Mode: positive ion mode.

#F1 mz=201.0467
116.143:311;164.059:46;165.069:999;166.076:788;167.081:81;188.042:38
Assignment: Tentative composition C13H10Cl+. This spectrum alone may not be enough to confirm it. Confidence 0.84. Retention 4.5 min.
Possible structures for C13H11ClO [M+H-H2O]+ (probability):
  29% 4-Chlorobenzhydrol, OC(c1ccccc1)c1ccc(Cl)cc1
  16% (2-chlorophenyl)(phenyl)methanol, OC(c1ccccc1)c1ccccc1Cl
  55% other
Fragment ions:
  165.069 C13H9+ (HCl lost)
  166.076 C13H10+•

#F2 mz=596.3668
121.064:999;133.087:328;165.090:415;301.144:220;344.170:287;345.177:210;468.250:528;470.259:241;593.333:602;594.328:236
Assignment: Composition C28H54NO12+; not identified further. A better scan would help confirm this. Retention 4.5 min.

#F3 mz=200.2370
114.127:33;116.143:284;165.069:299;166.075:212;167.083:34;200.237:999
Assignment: Composition C13H30N+; not identified further. A better scan would help confirm this. Retention 4.6 min.

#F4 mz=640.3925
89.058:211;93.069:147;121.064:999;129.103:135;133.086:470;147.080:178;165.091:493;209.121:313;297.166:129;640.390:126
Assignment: Likely OCCOCCOCCOCCOCCOCCOCCOCCOCCOCCOCCOCCOc1ccccc1 (C30H54O13, [M+NH4]+). Likely class: Phenol ethers. Confidence 0.74. Retention 4.6 min.
Possible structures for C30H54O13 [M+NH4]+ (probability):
  74% OCCOCCOCCOCCOCCOCCOCCOCCOCCOCCOCCOCCOc1ccccc1
  26% other
Fragment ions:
  93.069 C7H9+
  121.064 C8H9O+
  133.086 C6H13O3+
  147.080 C10H11O+
  165.091 C10H13O2+
  640.390 C30H58NO13+ (precursor)

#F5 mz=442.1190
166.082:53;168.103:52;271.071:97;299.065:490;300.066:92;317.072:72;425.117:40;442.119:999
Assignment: Likely Dolutegravir, CC1CCOC2Cn3cc(C(=O)NCc4ccc(F)cc4F)c(=O)c(O)c3C(=O)N12 (C20H19F2N3O5, [M+Na]+). Likely class: Pyridines and derivatives. Confidence 0.86. Retention 4.6 min.
Possible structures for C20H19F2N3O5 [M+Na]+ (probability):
  86% Dolutegravir, CC1CCOC2Cn3cc(C(=O)NCc4ccc(F)cc4F)c(=O)c(O)c3C(=O)N12
  14% other

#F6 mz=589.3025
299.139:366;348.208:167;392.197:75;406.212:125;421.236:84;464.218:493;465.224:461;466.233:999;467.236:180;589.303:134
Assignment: Ion C33H41N4O6+, likely [M+H]+ of C33H40N4O6; structure open. Likely class: Tetrapyrroles and derivatives. Confidence 0.86. Retention 4.6 min.
Possible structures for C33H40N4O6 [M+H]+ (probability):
  13% CC=C1C(=CC2=NC(=Cc3[nH]c(CC4NC(=O)C(CC)=C4C)c(C)c3CCC(=O)O)C(CCC(=O)O)=C2C)NC(=O)C1C (in silico)
  87% other
Fragment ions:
  299.139 C17H19N2O3+
  406.212 C24H28N3O3+
  466.233 C26H32N3O5+
  589.303 C33H41N4O6+ (precursor)

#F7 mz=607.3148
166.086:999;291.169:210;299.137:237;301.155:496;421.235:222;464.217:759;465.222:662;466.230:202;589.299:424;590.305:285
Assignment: Ion C33H43N4O7+, likely [M+H]+ of C33H42N4O7; structure open. Likely class: Tetrapyrroles and derivatives. Confidence 0.85. Retention 4.6 min.
Fragment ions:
  166.086 C9H12NO2+
  291.169 C16H23N2O3+
  299.137 C17H19N2O3+
  301.155 C17H21N2O3+
  464.217 C26H30N3O5+
  466.230 C26H32N3O5+
  589.299 C33H41N4O6+ (H2O lost)
  590.305 C33H42N4O6+•

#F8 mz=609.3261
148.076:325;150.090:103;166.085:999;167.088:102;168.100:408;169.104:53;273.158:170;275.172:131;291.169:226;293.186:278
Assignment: Ion C33H45N4O7+, likely [M+H]+ of C33H44N4O7; structure open. Likely class: Tetrapyrroles and derivatives. Confidence 0.88. Retention 4.7 min.
Possible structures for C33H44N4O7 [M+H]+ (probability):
  10% CCC1=C(C)C(Cc2[nH]c(Cc3[nH]c(CC4NC(=O)C(C)=C4CCO)c(C)c3CCC(=O)O)c(CCC(=O)O)c2C)NC1=O
  90% other
Fragment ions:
  148.076 C9H10NO+
  150.090 C9H12NO+
  166.085 C9H12NO2+
  273.158 C16H21N2O2+
  291.169 C16H23N2O3+
  293.186 C16H25N2O3+

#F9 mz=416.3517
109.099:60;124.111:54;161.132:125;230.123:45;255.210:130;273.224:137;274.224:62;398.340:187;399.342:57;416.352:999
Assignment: Composition C27H46NO2+; not identified further. A better scan would help confirm this. Retention 5.0 min.

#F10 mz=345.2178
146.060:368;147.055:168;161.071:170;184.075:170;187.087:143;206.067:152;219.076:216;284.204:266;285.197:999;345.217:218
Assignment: Ion C20H29N2O3+, likely [M+H]+ of C20H28N2O3; structure open. Confidence 0.84. Retention 5.3 min.
Fragment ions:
  146.060 C9H8NO+
  147.055 C8H7N2O+
  161.071 C9H9N2O+
  184.075 C12H10NO+
  187.087 C11H11N2O+
  206.067 C10H10N2O3+•
  219.076 C11H11N2O3+
  285.197 C18H25N2O+ (C2H4O2 lost)
  345.217 C20H29N2O3+ (precursor)

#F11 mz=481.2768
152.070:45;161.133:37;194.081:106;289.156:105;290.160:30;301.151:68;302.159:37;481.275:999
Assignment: Composition C24H42NaO8+; not identified further. Another ion of the same compound would help confirm this. Retention 5.5 min.

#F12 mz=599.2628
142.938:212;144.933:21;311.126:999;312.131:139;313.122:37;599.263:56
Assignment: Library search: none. Ranked ion formulas (unconfirmed): C31H44KO9+ 0.09. Retention 5.8 min.

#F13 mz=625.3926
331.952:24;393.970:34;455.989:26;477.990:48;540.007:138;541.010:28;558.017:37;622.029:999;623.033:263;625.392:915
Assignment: Tentative composition C34H57O10+. This spectrum alone may not be enough to confirm it. Much of the strong signal is not assigned to this ion. Retention 6.1 min.

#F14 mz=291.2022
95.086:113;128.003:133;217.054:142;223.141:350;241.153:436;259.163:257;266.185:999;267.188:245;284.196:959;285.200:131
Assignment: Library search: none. Formula: undetermined. Retention 6.3 min.

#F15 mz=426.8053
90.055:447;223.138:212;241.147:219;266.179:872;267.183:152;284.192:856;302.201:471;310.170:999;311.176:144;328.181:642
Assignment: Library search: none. Formula: undetermined. Small ions: 90.055 C3H8NO2+. Retention 6.3 min.

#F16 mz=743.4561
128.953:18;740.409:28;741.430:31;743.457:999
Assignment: Tentative composition C37H68NaO13+. Another ion of the same compound would help confirm this. Retention 6.4 min.

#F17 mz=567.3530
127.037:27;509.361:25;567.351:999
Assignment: Ion C29H52NaO9+, likely [M+Na]+ of C29H52O9; structure open. Another ion of the same compound would help confirm this. Confidence 0.77. Retention 6.4 min.
Fragment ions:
  127.037 C4H8NaO3+
  567.351 C29H52NaO9+ (precursor)

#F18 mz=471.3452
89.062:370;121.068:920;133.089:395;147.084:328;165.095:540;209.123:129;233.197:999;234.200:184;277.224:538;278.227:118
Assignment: Tentative composition C30H47O4+. A better scan would help confirm this. Much of the strong signal is not assigned to this ion. Retention 6.6 min.

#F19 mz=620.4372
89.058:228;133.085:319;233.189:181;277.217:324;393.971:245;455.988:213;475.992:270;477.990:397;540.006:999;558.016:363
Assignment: Composition C32H62NO10+; not identified further. A better scan would help confirm this. Much of the strong signal is not assigned to this ion. Retention 6.7 min.

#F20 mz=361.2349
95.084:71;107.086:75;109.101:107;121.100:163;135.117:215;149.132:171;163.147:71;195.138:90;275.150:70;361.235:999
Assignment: Ion C20H34NaO4+, likely [M+Na]+ of C20H34O4; structure open. Confidence 0.79. Retention 6.8 min.
Possible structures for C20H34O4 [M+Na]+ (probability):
  12% aphidicolin, CC1(CO)C(O)CCC2(C)C1CCC1CC3CC12CCC3(O)CO
  6% Kirenol, CC1(C(O)CO)C=C2CCC3C(C)(CO)CC(O)CC3(C)C2CC1
  82% other
Fragment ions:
  107.086 C8H11+
  109.101 C8H13+
  121.100 C9H13+
  135.117 C10H15+
  149.132 C11H17+
  163.147 C12H19+
  195.138 C12H19O2+
  361.235 C20H34NaO4+ (precursor)

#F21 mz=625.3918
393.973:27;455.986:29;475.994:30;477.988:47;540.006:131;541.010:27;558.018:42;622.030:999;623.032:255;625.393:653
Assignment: Composition C32H58NaO10+; not identified further. Another ion of the same compound would help confirm this. Much of the strong signal is not assigned to this ion. Retention 6.8 min.

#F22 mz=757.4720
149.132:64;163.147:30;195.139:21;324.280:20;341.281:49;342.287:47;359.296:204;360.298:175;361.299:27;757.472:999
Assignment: Ion C38H70NaO13+, likely [M+Na]+ of C38H70O13; structure open. Another ion of the same compound would help confirm this. Confidence 0.82. Retention 6.8 min.
Fragment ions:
  149.132 C11H17+
  163.147 C12H19+
  757.472 C38H70NaO13+ (precursor)

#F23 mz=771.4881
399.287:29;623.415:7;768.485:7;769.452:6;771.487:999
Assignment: [M+Na]+ of C39H72O13; a weak lead is CCCCCCCCCc1ccc(OCCOCCOCCOCCOCCOCCOCCOCCOCCOCCOCCOCCO)cc1 or something close to it. Likely class: Phenol ethers. Another ion of the same compound would help confirm this. Confidence 0.52. Retention 6.9 min.

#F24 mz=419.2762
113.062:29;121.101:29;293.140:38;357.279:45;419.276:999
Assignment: Tentative composition C23H40NaO5+. A better scan would help confirm this. Retention 6.9 min.

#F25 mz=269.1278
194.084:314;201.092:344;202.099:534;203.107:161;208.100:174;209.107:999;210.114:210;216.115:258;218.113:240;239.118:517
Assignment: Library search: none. Ranked ion formulas (unconfirmed): C16H17N2O2+ 0.61. If right, neutral C16H16N2O2, [M+H]+. If C16H17N2O2+: main product ions: 239.118 C15H15N2O+, 209.107 C14H13N2+, 203.107 C13H15O2+. Losses from the precursor: C2H4O2 to 209.107. Retention 7.1 min.

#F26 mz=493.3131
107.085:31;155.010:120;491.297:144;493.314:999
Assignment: Tentative composition C26H46NaO7+. Confidence 0.81. Retention 7.1 min.
Fragment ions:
  107.085 C8H11+
  493.314 C26H46NaO7+ (precursor)

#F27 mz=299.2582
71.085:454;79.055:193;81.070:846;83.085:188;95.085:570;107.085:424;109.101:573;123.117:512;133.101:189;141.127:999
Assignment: [M+H]+ of C18H34O3; best candidate, uncertain: 10-Oxooctadecanoic acid, CCCCCCCCC(=O)CCCCCCCCC(=O)O. Likely class: Fatty Acyls. Confidence 0.65. Retention 7.2 min.
Possible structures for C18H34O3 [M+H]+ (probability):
  65% 10-Oxooctadecanoic acid, CCCCCCCCC(=O)CCCCCCCCC(=O)O
  35% other
Fragment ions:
  71.085 C5H11+
  81.070 C6H9+
  83.085 C6H11+
  95.085 C7H11+
  107.085 C8H11+
  109.101 C8H13+
  123.117 C9H15+
  133.101 C10H13+
  141.127 C9H17O+

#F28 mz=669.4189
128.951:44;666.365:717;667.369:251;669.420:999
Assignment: Composition C34H62NaO11+; not identified further. Another ion of the same compound would help confirm this. Retention 7.3 min.

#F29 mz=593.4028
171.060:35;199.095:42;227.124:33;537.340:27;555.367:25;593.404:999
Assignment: Tentative composition C32H58NaO8+. Confidence 0.80. Retention 7.6 min.
Fragment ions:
  199.095 C10H15O4+
  227.124 C10H20NaO4+
  537.340 C28H50NaO8+ (C4H8 lost)
  593.404 C32H58NaO8+ (precursor)

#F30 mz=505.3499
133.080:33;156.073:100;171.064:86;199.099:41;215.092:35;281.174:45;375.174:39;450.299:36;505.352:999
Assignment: Tentative composition C28H50NaO6+. A better scan would help confirm this. Retention 7.6 min.

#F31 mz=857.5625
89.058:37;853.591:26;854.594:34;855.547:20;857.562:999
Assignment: Tentative composition C44H82NaO14+. Another ion of the same compound would help confirm this. Retention 7.7 min.

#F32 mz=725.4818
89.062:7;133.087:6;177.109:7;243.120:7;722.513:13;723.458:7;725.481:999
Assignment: Composition C38H70NaO11+; not identified further. Another ion of the same compound would help confirm this. Retention 7.7 min.

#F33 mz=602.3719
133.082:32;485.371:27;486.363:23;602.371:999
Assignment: Tentative composition C27H56NO13+. A better scan would help confirm this. Retention 8.0 min.

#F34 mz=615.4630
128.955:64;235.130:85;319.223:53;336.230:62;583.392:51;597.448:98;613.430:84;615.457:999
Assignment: Tentative composition C36H64NaO6+. A better scan would help confirm this. Confidence 0.88. Retention 8.1 min.
Fragment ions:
  235.130 C12H20NaO3+
  319.223 C18H32NaO3+
  336.230 C20H32O4+•
  597.448 C36H62NaO5+ (H2O lost)
  615.457 C36H64NaO6+ (precursor)

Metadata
Species: Homo sapiens
MS platform: maXis
Preparation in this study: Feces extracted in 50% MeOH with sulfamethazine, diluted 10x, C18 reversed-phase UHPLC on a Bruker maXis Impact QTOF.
Sample metadata: material: feces; extract: 50% methanol; treatment: no buffer; method: C18 RP-UHPLC, Bruker maXis Impact; clinical group: HIV infection with opioid and methamphetamine addiction
Title: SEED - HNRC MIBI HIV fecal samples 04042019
Keywords: CMI, SEED, HIV, fecal, Human
Repository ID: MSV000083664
